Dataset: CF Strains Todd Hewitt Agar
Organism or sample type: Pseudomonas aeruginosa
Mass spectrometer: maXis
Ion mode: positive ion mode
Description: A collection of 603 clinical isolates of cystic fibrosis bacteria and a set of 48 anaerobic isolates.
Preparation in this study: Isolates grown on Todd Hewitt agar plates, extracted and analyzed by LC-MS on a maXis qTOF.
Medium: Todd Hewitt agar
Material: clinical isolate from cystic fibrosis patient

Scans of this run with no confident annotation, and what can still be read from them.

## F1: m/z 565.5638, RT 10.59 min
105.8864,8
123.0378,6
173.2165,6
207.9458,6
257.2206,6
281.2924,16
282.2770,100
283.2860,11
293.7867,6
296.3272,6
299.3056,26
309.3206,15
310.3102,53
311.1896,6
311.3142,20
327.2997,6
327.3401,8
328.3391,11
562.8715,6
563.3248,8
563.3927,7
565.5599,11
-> Tentatively N-[2-(hexadecanoylamino)ethyl]octadecanamide, CCCCCCCCCCCCCCCCCC(=O)NCCNC(=O)CCCCCCCCCCCCCCC or a related isomer (C36H72N2O2, [M+H]+). This scan alone may not settle the call. (p = 0.69).
Possible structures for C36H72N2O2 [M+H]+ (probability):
N-[2-(hexadecanoylamino)ethyl]octadecanamide, CCCCCCCCCCCCCCCCCC(=O)NCCNC(=O)CCCCCCCCCCCCCCC: 69%
something else: 31%

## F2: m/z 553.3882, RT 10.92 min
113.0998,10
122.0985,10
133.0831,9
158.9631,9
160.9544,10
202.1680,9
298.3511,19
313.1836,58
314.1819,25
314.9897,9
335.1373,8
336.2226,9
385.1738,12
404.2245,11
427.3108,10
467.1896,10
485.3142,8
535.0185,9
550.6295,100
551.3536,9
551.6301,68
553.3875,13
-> Ion formula probably C33H54NaO5+. This scan alone may not settle the call. Some main peaks are unassigned, so the spectrum may be mixed.

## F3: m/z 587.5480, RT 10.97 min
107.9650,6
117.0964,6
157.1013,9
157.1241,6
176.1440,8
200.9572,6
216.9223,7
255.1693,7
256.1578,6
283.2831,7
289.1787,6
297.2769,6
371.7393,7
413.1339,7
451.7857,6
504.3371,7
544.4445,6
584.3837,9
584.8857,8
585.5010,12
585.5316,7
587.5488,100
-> Ion formula probably C36H72N2NaO2+. This ion alone may not settle the call.

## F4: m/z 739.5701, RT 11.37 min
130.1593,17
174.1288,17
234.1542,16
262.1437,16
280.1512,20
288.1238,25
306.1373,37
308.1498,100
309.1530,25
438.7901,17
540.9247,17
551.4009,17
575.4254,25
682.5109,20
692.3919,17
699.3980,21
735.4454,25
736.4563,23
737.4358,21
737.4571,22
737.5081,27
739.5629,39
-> Small ions: 130.1593 C8H20N+. Formula: undetermined. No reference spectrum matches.

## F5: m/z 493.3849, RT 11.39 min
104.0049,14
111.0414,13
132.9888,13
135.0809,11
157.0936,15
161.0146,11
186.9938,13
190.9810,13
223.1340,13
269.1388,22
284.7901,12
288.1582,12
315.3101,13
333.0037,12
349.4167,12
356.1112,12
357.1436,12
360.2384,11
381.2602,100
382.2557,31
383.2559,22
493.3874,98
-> Ion formula probably C28H54NaO5+. This scan alone may not settle the call.

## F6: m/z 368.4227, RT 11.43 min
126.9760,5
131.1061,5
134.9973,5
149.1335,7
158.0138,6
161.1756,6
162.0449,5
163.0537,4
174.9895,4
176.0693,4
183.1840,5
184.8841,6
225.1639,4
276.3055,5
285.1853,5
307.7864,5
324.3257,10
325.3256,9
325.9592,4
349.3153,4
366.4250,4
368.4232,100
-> Ion formula probably C25H54N+. This scan alone may not settle the call.

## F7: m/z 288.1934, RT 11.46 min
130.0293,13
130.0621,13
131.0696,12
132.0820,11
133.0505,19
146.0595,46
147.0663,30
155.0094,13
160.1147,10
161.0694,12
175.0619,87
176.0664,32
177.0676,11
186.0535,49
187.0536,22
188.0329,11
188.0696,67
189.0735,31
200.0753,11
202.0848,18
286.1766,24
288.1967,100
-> Ion formula C18H26NO2+; adduct and structure open. This scan alone may not settle the call.

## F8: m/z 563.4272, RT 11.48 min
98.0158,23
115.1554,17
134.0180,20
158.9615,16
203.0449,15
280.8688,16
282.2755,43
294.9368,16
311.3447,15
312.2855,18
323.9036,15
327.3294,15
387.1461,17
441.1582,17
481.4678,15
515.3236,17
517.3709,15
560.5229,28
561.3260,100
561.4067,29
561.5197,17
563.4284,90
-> Ion formula probably C32H60NaO6+. Some main peaks are unassigned, so the spectrum may be mixed.

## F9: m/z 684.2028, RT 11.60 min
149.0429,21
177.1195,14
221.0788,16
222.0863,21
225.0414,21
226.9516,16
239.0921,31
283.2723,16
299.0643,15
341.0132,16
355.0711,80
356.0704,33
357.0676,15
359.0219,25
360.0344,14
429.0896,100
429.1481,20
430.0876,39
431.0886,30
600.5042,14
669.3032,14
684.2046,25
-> Reads as siloxane background ion. This scan alone may not settle the call. (p = 0.93)

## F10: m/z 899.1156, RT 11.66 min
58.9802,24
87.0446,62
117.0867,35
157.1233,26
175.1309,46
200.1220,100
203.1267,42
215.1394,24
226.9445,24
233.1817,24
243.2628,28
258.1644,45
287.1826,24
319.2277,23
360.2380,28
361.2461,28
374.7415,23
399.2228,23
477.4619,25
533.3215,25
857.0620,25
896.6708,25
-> Mass differences fit C3H6 to 857.0620. Small ions: 87.0446 C4H7O2+. Formula: undetermined. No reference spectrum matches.

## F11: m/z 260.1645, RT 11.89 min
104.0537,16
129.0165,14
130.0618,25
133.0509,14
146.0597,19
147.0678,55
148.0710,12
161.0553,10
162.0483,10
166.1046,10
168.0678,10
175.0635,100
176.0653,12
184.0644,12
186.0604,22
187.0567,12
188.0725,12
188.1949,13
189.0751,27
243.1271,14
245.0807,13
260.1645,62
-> [M+H]+ of C16H21NO2; best candidate, uncertain: 2-heptyl-3-hydroxy-4(1H)-Quinolone, CCCCCCCc1nc2ccccc2c(O)c1O.

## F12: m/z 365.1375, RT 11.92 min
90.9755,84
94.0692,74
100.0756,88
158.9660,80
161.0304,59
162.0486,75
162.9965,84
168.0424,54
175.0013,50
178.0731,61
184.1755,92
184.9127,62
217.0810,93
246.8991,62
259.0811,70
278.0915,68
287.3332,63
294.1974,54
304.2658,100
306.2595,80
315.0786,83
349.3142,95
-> Ion formula probably C20H22NaO5+. This scan alone may not settle the call. Some main peaks are unassigned, so the spectrum may be mixed.

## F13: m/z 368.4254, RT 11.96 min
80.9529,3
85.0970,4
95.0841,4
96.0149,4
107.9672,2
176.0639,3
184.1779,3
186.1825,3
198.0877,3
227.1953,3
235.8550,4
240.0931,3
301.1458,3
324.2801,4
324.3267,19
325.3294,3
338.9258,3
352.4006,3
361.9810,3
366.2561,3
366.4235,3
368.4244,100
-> Ion formula probably C25H54N+. This scan alone may not settle the call.

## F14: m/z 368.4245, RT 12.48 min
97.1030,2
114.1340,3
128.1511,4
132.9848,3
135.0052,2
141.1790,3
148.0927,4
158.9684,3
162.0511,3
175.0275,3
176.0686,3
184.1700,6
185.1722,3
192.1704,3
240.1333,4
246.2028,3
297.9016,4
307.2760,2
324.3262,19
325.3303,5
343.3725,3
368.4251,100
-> Ion formula probably C25H54N+. This scan alone may not settle the call.

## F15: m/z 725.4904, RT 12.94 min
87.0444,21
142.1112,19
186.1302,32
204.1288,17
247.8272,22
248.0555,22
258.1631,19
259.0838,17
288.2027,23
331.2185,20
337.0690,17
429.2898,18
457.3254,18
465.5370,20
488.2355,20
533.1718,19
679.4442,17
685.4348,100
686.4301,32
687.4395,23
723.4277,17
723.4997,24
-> Mass differences fit C2H6O to 679.4442. Small ions: 87.0444 C4H7O2+. Formula: undetermined. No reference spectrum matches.

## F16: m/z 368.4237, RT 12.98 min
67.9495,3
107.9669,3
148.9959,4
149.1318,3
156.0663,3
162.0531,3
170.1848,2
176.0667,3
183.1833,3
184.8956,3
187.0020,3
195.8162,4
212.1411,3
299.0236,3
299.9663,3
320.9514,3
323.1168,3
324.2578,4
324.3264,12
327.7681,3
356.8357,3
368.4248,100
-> Ion formula probably C25H54N+. This scan alone may not settle the call.

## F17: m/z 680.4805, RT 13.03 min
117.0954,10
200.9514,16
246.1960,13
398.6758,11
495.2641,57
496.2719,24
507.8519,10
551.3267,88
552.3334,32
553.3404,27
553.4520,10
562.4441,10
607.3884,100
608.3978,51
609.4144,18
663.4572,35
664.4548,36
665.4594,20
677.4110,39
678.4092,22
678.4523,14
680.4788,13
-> Ion formula probably C42H67NO4P+. (p = 0.86)

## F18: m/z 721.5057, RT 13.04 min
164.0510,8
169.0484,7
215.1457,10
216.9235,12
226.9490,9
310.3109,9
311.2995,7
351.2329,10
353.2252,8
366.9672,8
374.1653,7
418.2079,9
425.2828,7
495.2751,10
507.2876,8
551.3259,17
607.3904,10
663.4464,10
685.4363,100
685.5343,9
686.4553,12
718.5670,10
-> Ion formula probably C44H70N2O4P+. This ion alone may not settle the call. Some main peaks are unassigned, so the spectrum may be mixed.

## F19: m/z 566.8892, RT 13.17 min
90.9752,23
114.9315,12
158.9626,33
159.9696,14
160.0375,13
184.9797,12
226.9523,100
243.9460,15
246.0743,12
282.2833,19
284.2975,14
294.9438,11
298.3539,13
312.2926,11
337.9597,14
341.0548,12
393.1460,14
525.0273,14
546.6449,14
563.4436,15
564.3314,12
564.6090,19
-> Reads as inorganic or metal-containing ion. This scan alone may not settle the call. (p = 0.76)

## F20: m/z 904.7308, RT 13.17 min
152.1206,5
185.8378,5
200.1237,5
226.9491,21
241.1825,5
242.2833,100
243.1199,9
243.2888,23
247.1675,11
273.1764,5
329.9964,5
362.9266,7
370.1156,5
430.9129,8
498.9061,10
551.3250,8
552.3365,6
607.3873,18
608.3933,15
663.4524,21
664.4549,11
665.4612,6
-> Ion formula probably C58H98NO6+. This scan alone may not settle the call. (p = 0.76)

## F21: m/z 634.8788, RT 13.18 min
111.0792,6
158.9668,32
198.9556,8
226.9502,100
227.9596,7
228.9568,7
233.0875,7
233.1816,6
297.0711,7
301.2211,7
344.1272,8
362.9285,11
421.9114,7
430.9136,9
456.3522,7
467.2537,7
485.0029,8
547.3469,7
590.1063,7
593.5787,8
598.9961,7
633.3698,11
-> Reads as inorganic or metal-containing ion. This scan alone may not settle the call. (p = 0.78)

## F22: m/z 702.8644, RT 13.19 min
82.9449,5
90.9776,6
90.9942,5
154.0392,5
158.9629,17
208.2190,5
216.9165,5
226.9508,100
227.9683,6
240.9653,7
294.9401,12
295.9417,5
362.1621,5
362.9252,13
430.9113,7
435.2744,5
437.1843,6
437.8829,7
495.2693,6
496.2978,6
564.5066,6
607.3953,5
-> Likely salt cluster ion: C10H6O16F6Na9+. This scan alone may not settle the call. (p = 0.89)
